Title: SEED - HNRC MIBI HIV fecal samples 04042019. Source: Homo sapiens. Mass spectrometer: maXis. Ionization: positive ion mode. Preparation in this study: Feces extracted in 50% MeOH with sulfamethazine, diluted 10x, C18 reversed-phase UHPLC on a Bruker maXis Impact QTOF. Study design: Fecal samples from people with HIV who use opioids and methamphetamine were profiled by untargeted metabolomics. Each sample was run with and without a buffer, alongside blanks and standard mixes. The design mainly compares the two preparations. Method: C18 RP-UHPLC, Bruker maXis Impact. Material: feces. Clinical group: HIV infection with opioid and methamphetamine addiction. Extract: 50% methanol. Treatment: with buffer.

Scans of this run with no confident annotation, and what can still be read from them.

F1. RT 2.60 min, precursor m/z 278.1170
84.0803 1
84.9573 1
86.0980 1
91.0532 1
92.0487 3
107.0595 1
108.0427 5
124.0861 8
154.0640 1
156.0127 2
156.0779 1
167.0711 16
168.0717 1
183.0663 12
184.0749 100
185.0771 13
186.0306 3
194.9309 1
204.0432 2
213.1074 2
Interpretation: Tentative formulas, best first: C10H20N3O4S+ (82% of fragment height). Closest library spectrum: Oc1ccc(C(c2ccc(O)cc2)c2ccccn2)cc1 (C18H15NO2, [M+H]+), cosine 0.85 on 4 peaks; too weak to name it.

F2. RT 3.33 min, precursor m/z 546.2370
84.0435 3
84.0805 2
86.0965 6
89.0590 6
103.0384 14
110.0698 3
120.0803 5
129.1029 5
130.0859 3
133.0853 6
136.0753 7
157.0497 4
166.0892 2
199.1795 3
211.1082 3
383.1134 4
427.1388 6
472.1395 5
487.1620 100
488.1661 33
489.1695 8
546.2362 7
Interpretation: Tentative composition C29H33ClN7O2+.
Fragment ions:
- m/z 86.0965 C5H12N+
- m/z 120.0803 C8H10N+
- m/z 129.1029 C6H13N2O+
- m/z 136.0753 C8H10NO+
- m/z 157.0497 C8H5N4+
- m/z 427.1388 C24H20ClN6+ (C5H13NO2 lost)
- m/z 487.1620 C26H24ClN6O2+ (C3H9N lost)
- m/z 546.2362 C29H33ClN7O2+ (precursor)
Candidates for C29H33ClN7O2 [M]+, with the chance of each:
- C=CC(=O)Nc1cc(Nc2ncc(Cl)c(Nc3ccc4ccccc4c3)n2)c(OC)cc1NCC[N+](C)(C)C, p=23%
- something else, p=77%

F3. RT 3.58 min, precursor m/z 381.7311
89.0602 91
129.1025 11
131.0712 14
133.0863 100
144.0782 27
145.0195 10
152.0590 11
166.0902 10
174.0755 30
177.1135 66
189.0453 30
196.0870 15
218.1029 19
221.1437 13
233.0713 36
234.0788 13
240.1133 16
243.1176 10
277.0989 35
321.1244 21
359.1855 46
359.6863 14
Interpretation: By mass alone: 129.1025 C6H13N2O+, 89.0602 C4H9O2+.
